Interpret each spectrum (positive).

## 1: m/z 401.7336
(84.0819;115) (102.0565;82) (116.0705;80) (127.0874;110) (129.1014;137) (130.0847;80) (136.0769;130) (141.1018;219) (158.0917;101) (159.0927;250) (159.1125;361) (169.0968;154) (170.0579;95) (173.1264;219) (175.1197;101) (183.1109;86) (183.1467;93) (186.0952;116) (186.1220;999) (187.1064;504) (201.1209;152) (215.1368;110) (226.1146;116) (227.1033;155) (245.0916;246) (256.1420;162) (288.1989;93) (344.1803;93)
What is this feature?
Low-mass fragments fit 158.0917 C6H12N3O2+, 127.0874 C6H11N2O+, 116.0705 C5H10NO2+. tR 3.0 min.

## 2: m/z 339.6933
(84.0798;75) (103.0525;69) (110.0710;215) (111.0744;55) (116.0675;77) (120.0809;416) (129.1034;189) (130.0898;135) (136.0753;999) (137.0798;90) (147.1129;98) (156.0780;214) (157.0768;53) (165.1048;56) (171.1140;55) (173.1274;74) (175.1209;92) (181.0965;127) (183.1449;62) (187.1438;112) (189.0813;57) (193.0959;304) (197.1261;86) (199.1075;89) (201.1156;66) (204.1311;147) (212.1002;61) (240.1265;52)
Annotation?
Low-mass fragments fit 120.0809 C8H10N+, 110.0710 C5H8N3+, 84.0798 C5H10N+. Possible markers: 120.0809 (phenylalanine immonium), 110.0710 (histidine immonium). tR 3.0 min.

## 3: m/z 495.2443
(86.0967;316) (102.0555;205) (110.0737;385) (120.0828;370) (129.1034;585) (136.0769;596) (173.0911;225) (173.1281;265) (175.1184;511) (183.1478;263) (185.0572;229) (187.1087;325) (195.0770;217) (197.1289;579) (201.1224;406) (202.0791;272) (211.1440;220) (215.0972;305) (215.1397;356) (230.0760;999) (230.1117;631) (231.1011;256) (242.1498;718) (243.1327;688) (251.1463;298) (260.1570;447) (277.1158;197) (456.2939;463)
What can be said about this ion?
Low-mass fragments fit 102.0555 C4H8NO2+, 86.0967 C5H12N+. Possible markers: 86.0967 (leucine or isoleucine immonium). tR 3.0 min.

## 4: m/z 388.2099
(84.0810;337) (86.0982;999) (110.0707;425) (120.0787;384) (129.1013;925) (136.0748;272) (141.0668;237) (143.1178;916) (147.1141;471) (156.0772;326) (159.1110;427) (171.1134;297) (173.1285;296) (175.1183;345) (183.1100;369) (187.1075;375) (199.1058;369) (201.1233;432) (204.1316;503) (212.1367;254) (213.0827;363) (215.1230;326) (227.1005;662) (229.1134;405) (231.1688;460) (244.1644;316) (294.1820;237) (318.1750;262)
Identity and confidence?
Low-mass fragments fit 110.0707 C5H8N3+, 84.0810 C5H10N+. Possible markers: 110.0707 (histidine immonium), 84.0810 (lysine or pipecolate immonium). tR 3.0 min.

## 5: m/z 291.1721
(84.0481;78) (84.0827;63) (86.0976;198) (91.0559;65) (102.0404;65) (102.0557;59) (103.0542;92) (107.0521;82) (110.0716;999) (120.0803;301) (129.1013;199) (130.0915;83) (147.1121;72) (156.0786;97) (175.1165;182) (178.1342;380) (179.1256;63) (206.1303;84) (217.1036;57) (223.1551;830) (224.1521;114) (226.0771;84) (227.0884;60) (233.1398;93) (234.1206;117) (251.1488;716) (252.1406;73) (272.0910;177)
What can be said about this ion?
Low-mass fragments fit 147.1121 C6H15N2O2+, 103.0542 C8H7+, 102.0557 C4H8NO2+. tR 3.0 min.

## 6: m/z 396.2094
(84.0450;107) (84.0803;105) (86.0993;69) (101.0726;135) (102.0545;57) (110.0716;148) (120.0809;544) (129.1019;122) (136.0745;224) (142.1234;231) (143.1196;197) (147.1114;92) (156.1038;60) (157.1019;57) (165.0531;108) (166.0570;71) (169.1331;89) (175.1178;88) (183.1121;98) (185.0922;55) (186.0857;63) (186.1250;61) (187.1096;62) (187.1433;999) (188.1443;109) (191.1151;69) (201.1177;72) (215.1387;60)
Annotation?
Likely formula C19H29N3O6 ([M+H]+, ion C19H30N3O6+). Class: Polypeptides. (p = 0.92). tR 3.0 min.
Structure candidates for C19H29N3O6 [M+H]+, most likely first: Thr-Ile-Tyr, CCC(C)C(NC(=O)C(N)C(C)O)C(=O)NC(Cc1ccc(O)cc1)C(=O)O (8%); Thr-Leu-Tyr, CC(C)CC(NC(=O)C(N)C(C)O)C(=O)NC(Cc1ccc(O)cc1)C(=O)O (7%); none of these (85%)

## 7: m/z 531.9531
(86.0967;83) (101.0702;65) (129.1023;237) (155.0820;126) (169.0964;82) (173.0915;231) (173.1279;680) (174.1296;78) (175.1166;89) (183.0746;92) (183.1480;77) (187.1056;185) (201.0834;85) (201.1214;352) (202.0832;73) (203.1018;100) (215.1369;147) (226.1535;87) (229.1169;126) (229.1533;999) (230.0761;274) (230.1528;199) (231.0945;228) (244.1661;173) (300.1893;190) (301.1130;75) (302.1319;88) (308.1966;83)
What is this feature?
Low-mass fragments fit 173.0915 C7H13N2O3+, 101.0702 C4H9N2O+, 86.0967 C5H12N+. tR 3.0 min.

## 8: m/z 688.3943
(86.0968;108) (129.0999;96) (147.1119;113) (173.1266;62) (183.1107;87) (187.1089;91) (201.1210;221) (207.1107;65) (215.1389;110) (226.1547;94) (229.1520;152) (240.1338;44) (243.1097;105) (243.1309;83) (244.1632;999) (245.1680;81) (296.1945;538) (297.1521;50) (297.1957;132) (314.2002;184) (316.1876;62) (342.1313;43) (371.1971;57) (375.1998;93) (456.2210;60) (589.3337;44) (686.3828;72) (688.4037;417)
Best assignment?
Low-mass fragments fit 147.1119 C6H15N2O2+, 86.0968 C5H12N+. tR 3.0 min.

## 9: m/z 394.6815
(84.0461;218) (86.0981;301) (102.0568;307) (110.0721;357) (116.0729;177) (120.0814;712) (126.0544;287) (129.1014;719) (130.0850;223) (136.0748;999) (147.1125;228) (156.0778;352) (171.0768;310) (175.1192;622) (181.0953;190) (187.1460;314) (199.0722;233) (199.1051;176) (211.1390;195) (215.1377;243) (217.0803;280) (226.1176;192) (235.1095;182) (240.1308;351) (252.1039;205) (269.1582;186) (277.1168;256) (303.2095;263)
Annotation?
Low-mass fragments fit 147.1125 C6H15N2O2+, 120.0814 C8H10N+. Possible markers: 120.0814 (phenylalanine immonium). tR 3.1 min.

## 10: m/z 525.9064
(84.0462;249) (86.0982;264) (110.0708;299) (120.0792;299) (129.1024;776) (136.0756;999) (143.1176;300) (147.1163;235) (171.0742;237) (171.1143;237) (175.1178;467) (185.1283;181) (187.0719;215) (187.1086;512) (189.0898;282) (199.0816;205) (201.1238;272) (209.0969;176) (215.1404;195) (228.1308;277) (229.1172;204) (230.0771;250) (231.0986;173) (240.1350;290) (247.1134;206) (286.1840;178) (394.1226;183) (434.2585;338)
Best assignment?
Low-mass fragments fit 147.1163 C11H15+, 129.1024 C6H13N2O+, 110.0708 C5H8N3+. Possible markers: 110.0708 (histidine immonium). tR 3.1 min.

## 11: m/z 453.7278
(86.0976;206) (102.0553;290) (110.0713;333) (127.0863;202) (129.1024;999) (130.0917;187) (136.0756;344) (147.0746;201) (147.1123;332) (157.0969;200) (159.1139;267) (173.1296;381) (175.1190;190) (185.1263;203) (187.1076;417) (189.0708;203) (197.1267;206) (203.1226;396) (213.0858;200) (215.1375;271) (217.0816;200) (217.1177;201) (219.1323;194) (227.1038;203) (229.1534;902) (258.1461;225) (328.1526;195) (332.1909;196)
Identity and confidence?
Low-mass fragments fit 147.1123 C6H15N2O2+, 129.1024 C6H13N2O+, 102.0553 C4H8NO2+. tR 3.1 min.

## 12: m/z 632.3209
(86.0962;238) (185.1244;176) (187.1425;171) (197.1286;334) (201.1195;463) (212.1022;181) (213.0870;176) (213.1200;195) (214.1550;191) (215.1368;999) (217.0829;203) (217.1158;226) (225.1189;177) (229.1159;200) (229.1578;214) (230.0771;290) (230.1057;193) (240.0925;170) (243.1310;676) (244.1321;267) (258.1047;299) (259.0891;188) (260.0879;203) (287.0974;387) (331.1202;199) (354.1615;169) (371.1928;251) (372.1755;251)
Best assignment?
Tentative composition C26H46N7O11+. This spectrum alone may not be enough to confirm it. (p = 0.63). tR 3.1 min.

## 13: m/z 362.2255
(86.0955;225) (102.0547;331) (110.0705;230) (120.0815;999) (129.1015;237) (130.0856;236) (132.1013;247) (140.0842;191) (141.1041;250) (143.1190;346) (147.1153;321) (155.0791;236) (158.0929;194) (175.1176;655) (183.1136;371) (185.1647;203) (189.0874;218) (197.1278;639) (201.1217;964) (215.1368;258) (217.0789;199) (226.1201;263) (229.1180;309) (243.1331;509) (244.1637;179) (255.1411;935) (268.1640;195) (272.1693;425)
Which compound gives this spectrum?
Low-mass fragments fit 120.0815 C8H10N+, 110.0705 C5H8N3+, 102.0547 C4H8NO2+. Possible markers: 120.0815 (phenylalanine immonium), 110.0705 (histidine immonium). tR 3.1 min.

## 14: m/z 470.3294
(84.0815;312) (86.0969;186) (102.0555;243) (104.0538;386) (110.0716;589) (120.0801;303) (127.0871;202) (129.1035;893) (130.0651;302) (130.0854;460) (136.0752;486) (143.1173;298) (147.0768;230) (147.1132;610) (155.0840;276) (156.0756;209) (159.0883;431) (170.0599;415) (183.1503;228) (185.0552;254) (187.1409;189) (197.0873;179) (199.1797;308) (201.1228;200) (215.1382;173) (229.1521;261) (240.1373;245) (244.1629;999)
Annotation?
Low-mass fragments fit 130.0651 C9H8N+, 120.0801 C8H10N+, 84.0815 C5H10N+. Possible markers: 130.0651 (indole methylene), 120.0801 (phenylalanine immonium), 84.0815 (lysine or pipecolate immonium). tR 3.2 min.

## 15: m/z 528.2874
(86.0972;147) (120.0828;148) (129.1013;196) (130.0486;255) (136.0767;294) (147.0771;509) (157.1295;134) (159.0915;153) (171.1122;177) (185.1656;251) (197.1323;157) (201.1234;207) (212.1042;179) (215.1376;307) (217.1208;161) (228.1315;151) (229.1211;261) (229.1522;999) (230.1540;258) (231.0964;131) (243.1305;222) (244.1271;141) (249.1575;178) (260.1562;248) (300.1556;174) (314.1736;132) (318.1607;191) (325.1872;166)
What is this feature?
Low-mass fragments fit 159.0915 C10H11N2+, 136.0767 C8H10NO+, 86.0972 C5H12N+. Possible markers: 159.0915 (tryptophan immonium), 136.0767 (tyrosine immonium). tR 3.2 min.

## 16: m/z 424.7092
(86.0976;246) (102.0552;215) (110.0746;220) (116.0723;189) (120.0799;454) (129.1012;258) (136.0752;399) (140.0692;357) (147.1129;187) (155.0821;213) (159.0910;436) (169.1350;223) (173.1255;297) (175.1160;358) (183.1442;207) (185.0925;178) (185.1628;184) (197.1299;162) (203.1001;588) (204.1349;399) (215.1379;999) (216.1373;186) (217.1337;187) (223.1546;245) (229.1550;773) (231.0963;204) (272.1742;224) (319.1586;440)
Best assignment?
Low-mass fragments fit 159.0910 C10H11N2+, 120.0799 C8H10N+, 102.0552 C4H8NO2+. Possible markers: 159.0910 (tryptophan immonium), 120.0799 (phenylalanine immonium). tR 3.3 min.

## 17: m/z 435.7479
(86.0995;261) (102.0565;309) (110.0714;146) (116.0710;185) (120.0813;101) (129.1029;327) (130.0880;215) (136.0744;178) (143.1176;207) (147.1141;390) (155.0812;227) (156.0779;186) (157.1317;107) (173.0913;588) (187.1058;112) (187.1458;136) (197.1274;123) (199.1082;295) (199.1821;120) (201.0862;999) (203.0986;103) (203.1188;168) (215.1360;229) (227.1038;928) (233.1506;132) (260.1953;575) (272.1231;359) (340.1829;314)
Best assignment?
Low-mass fragments fit 129.1029 C6H13N2O+, 120.0813 C8H10N+, 116.0710 C5H10NO2+. tR 3.3 min.

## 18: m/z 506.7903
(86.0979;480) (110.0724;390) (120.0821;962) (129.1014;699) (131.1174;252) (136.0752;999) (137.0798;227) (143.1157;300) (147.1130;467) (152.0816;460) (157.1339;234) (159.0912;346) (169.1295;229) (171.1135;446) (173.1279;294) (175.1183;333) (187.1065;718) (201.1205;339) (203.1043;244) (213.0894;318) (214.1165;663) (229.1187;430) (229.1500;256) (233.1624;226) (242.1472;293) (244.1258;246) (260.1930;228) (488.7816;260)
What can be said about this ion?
Neutral losses: H2O to 488.7816. Low-mass fragments fit 159.0912 C10H11N2+, 157.1339 C8H17N2O+, 152.0816 C7H10N3O+. Possible markers: 159.0912 (tryptophan immonium). tR 3.4 min.

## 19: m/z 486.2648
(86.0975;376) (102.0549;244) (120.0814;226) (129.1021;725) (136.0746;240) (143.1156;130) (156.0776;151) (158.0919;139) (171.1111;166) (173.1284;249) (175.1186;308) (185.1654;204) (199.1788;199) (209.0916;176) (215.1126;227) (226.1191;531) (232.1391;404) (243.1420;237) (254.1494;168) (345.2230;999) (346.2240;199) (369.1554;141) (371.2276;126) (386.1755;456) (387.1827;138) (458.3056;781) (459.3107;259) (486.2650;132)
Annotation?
Low-mass fragments fit 158.0919 C6H12N3O2+, 120.0814 C8H10N+, 102.0549 C4H8NO2+. Possible markers: 120.0814 (phenylalanine immonium). tR 3.4 min.

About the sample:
Sample origin: Mus musculus
Instrument: maXis 4G
Treatment: vehicle
Extract: methanol-water (7:3)
Material: ileum
Dataset: Bile acids gavage experiment
